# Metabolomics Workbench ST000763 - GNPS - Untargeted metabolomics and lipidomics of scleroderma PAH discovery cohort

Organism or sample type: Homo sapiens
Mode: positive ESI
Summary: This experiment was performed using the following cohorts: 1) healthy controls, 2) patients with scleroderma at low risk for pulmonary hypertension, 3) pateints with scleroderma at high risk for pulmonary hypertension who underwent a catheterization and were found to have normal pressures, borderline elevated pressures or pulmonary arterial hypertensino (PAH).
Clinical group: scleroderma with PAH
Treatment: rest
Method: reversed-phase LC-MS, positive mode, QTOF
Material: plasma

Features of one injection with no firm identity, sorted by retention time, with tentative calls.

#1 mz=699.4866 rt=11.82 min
strong [>50%] | 699.4940 [C37H73NaO8P+ (precursor)]
medium [15-50%] | 579.5355 [C35H72NaO4+] 601.5168 [C37H70NaO4+ (loss of H3PO4)]
-> Likely formula C37H73O8P ([M+Na]+, ion C37H73NaO8P+). Likely class: Glycerophospholipids. (p = 0.80)

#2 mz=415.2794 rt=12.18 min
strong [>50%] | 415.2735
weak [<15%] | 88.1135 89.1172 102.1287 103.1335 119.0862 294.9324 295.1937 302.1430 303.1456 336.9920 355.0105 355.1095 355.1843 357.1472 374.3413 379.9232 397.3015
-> Small ions: 119.0862 C9H11+, 102.1287 C6H16N+, 88.1135 C5H14N+. Candidate ion formulas, none certain: C21H39N2O6+ 0.44. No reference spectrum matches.

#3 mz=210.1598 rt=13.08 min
strong [>50%] | 210.1595 [C11H20N3O+ (precursor)]
medium [15-50%] | 126.0667 [C5H8N3O+ (loss of C6H12)] 168.1130 [C8H14N3O+ (loss of C3H6)]
weak [<15%] | 59.0519 84.0818 [C5H10N+] 85.0406 [C3H5N2O+] 109.0396 [C5H5N2O+] 117.0927 150.0266 150.1054 151.0519 151.0843 151.1227 [C9H15N2+ (loss of C2H5NO)] 168.0774 175.0971 182.1636 193.1050 193.1431
-> Tentative composition C11H20N3O+. This spectrum alone may not be enough to confirm it. (p = 0.67)

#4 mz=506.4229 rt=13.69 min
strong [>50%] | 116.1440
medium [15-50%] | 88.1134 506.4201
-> Small ions: 116.1440 C7H18N+, 88.1134 C5H14N+. Candidate ion formulas, none certain: C31H56NO4+ 0.42; C28H60NO4S+ 0.15. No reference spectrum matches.

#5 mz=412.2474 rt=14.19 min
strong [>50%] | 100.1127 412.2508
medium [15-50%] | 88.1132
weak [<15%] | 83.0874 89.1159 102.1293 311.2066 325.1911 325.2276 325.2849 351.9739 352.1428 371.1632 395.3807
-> Small ions: 102.1293 C6H16N+, 100.1127 C6H14N+, 88.1132 C5H14N+. Candidate ion formulas, none certain: C18H39NO7P+ 0.14. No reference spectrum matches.

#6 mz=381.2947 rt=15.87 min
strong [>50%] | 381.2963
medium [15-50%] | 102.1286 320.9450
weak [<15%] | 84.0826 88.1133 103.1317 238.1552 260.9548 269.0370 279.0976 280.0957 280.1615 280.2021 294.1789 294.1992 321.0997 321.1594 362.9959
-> Small ions: 102.1286 C6H16N+, 88.1133 C5H14N+. No formula scored well. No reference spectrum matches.

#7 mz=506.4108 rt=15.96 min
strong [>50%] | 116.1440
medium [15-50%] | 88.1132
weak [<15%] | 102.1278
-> Candidate ion formulas, none certain: C33H52N3O+ 0.62. Top candidate: [M+H]+ of C33H51N3O. If C33H52N3O+: fragment formulas: 116.1440 C7H18N+, 102.1278 C6H16N+, 88.1132 C5H14N+. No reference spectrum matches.

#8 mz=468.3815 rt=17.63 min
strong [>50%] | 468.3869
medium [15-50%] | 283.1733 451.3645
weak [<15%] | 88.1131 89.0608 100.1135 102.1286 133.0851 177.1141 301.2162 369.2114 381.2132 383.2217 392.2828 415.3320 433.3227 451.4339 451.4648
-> Small ions: 102.1286 C6H16N+, 100.1135 C6H14N+, 89.0608 C4H9O2+, 88.1131 C5H14N+. No formula scored well. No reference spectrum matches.

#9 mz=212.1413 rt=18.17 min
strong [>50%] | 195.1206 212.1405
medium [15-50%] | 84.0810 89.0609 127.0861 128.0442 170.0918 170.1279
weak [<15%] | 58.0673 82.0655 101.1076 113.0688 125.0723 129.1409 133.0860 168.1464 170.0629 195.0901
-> Small ions: 125.0723 C6H9N2O+, 101.1076 C5H13N2+, 89.0609 C4H9O2+, 84.0810 C5H10N+, 82.0655 C5H8N+. Possible markers: 89.0609 (polyethylene glycol unit), 84.0810 (lysine or pipecolate immonium). No formula scored well. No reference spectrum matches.

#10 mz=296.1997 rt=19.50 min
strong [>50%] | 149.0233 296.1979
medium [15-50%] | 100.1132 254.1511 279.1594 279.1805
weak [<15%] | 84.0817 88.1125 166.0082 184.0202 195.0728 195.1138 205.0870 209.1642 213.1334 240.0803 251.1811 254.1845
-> Small ions: 100.1132 C6H14N+, 88.1125 C5H14N+, 84.0817 C5H10N+. No formula scored well. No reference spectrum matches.
